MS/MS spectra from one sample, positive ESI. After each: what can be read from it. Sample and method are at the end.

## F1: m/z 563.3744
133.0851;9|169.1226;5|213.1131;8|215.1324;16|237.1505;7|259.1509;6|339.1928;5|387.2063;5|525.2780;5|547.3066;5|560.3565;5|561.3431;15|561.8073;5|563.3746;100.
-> Composition C27H56NaO10+; not identified further. This ion alone may not settle the call. RT = 4.5 min

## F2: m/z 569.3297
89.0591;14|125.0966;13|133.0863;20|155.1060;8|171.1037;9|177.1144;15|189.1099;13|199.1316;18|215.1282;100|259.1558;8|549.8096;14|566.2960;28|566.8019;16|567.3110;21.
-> Ion formula probably C30H49O10+. A better scan would help confirm this. RT = 4.6 min.
Peak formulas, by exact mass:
89.0591 C4H9O2+
125.0966 C8H13O+
155.1060 C9H15O2+
215.1282 C11H19O4+

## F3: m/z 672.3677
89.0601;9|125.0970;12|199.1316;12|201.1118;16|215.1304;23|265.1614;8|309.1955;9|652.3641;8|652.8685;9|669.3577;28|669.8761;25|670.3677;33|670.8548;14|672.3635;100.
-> Losses from the precursor: HF to 652.3641. Low-mass fragments fit 125.0970 C8H13O+, 89.0601 C4H9O2+. Commonly read as 89.0601 (polyethylene glycol unit), though other structures fit. RT = 4.5 min

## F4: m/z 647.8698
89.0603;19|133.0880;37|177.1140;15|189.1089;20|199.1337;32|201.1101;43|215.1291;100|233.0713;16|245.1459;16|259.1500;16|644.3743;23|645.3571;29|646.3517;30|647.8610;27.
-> Low-mass fragments fit 89.0603 C4H9O2+. Commonly read as 89.0603 (polyethylene glycol unit), though other structures fit. RT = 4.5 min

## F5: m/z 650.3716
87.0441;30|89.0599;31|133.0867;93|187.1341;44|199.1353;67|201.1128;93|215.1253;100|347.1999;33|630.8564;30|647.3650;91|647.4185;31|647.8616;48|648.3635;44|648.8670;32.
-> Low-mass fragments fit 89.0599 C4H9O2+, 87.0441 C4H7O2+. Commonly read as 89.0599 (polyethylene glycol unit), though other structures fit. RT = 4.5 min

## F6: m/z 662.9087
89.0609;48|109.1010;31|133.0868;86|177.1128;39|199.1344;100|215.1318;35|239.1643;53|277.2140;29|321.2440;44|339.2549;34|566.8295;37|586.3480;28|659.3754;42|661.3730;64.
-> Low-mass fragments fit 109.1010 C8H13+. RT = 4.4 min

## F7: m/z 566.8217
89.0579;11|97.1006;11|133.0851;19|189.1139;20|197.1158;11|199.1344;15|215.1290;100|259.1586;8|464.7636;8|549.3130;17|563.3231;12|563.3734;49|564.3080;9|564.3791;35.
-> Low-mass fragments fit 97.1006 C7H13+. RT = 4.5 min

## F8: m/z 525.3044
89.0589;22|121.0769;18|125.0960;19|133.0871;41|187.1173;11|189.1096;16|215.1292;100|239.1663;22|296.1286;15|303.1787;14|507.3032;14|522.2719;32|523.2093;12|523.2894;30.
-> Ion formula probably C28H45O9+. A better scan would help confirm this. RT = 4.5 min

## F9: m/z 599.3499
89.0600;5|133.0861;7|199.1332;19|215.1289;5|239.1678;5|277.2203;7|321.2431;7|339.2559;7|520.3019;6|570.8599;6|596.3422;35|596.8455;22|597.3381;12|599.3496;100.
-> Low-mass fragments fit 89.0600 C4H9O2+. RT = 4.4 min

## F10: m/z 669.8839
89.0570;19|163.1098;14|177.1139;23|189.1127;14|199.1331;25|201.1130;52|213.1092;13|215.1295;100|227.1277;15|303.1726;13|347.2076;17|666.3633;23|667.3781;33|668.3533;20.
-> Unassigned. RT = 4.5 min

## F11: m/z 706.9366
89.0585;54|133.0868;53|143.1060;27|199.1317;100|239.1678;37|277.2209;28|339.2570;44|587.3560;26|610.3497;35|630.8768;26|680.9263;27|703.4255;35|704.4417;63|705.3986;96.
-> Not annotated. RT = 4.4 min

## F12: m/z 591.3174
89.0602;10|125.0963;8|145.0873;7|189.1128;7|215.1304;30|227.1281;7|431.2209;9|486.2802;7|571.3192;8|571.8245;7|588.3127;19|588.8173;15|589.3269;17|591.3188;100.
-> Low-mass fragments fit 125.0963 C8H13O+, 89.0602 C4H9O2+. Commonly read as 89.0602 (polyethylene glycol unit), though other structures fit. RT = 4.5 min

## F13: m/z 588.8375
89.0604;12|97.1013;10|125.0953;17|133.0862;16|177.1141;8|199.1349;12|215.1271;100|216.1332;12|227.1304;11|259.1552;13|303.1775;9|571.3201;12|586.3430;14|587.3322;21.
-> Low-mass fragments fit 97.1013 C7H13+, 89.0604 C4H9O2+. RT = 4.6 min

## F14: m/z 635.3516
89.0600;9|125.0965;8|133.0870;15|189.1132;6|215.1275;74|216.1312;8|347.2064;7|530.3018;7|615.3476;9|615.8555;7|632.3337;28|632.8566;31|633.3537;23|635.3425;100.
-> Losses from the precursor: HF to 615.3476. Low-mass fragments fit 125.0965 C8H13O+, 89.0600 C4H9O2+. RT = 4.6 min

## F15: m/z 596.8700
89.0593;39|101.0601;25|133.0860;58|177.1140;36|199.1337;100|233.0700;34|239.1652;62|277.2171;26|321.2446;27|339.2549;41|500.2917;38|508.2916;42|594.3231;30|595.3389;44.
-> Low-mass fragments fit 101.0601 C5H9O2+, 89.0593 C4H9O2+. Commonly read as 89.0593 (polyethylene glycol unit), though other structures fit. RT = 4.4 min

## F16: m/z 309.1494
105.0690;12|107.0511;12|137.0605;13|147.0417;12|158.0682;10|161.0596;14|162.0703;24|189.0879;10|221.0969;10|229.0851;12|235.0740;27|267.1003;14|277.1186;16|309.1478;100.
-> Composition C20H21O3+; not identified further. A better scan would help confirm this. RT = 4.6 min

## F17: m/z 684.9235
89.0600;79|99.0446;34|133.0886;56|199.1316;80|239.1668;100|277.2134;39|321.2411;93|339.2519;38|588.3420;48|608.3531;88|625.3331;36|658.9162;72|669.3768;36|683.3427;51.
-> Low-mass fragments fit 99.0446 C5H7O2+, 89.0600 C4H9O2+. Commonly read as 89.0600 (polyethylene glycol unit), though other structures fit. RT = 4.4 min

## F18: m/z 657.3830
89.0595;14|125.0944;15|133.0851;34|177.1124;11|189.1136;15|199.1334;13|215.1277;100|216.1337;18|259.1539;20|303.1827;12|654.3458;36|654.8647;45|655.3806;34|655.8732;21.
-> Low-mass fragments fit 89.0595 C4H9O2+. RT = 4.6 min

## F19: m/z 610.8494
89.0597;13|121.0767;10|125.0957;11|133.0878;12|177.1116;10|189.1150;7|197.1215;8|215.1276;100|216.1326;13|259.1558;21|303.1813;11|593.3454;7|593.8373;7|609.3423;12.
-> Low-mass fragments fit 121.0767 C7H9N2+, 89.0597 C4H9O2+. RT = 4.6 min

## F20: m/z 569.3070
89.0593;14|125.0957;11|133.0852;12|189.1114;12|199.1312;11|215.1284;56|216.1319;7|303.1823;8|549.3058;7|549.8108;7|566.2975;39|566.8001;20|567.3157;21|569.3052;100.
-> Low-mass fragments fit 89.0593 C4H9O2+. Commonly read as 89.0593 (polyethylene glycol unit), though other structures fit. RT = 4.5 min

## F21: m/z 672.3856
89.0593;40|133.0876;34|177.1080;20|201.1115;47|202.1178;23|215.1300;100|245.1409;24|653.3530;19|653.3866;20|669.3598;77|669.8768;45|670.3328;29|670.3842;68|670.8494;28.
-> Low-mass fragments fit 89.0593 C4H9O2+. Commonly read as 89.0593 (polyethylene glycol unit), though other structures fit. RT = 4.5 min

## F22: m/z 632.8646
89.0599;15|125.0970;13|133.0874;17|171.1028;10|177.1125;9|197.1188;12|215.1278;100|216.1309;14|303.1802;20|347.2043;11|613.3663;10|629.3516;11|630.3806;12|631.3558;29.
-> Low-mass fragments fit 125.0970 C8H13O+, 89.0599 C4H9O2+. Commonly read as 89.0599 (polyethylene glycol unit), though other structures fit. RT = 4.6 min

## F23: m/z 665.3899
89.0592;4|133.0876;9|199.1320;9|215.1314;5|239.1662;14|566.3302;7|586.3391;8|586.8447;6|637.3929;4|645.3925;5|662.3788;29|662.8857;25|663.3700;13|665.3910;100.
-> Low-mass fragments fit 89.0592 C4H9O2+. RT = 4.4 min

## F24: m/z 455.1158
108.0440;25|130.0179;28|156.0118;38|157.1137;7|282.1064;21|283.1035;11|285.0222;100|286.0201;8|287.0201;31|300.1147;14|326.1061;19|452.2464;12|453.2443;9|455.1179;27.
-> Ion C19H24ClN4O5S+, likely [M+H]+ of C19H23ClN4O5S; structure open. RT = 4.4 min.
Peak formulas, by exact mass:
108.0440 C6H6NO+
156.0118 C6H6NO2S+
282.1064 C16H16N3S+
300.1147 C18H19ClNO+
455.1179 C19H24ClN4O5S+ precursor
Possible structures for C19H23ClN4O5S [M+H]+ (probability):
18% O=C(O)CCCCCCCC(=O)Nc1ccc(S(=O)(=O)Nc2ccc(Cl)nn2)cc1 (in silico)
82% not listed

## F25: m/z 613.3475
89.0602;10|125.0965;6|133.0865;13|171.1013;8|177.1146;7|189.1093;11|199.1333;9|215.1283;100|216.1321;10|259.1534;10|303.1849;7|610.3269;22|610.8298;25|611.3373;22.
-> Low-mass fragments fit 125.0965 C8H13O+, 89.0602 C4H9O2+. RT = 4.6 min

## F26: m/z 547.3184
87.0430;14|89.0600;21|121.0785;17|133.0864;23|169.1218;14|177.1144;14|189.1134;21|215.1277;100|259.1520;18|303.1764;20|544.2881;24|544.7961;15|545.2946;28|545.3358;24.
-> Low-mass fragments fit 89.0600 C4H9O2+. Commonly read as 89.0600 (polyethylene glycol unit), though other structures fit. RT = 4.6 min

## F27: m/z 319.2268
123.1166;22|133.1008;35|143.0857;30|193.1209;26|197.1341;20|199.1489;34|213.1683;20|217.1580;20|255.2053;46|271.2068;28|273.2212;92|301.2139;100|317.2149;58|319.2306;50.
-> Composition C20H31O3+; not identified further. A better scan would help confirm this. RT = 4.6 min

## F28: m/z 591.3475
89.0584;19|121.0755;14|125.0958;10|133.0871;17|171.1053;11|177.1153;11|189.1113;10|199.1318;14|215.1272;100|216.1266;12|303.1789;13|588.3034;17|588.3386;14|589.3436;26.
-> Low-mass fragments fit 121.0755 C7H9N2+. RT = 4.6 min

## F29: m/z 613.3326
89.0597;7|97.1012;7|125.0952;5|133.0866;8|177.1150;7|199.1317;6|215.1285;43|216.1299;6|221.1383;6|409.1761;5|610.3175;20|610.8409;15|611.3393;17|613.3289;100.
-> Low-mass fragments fit 97.1012 C7H13+, 89.0597 C4H9O2+. Commonly read as 89.0597 (polyethylene glycol unit), though other structures fit. RT = 4.6 min
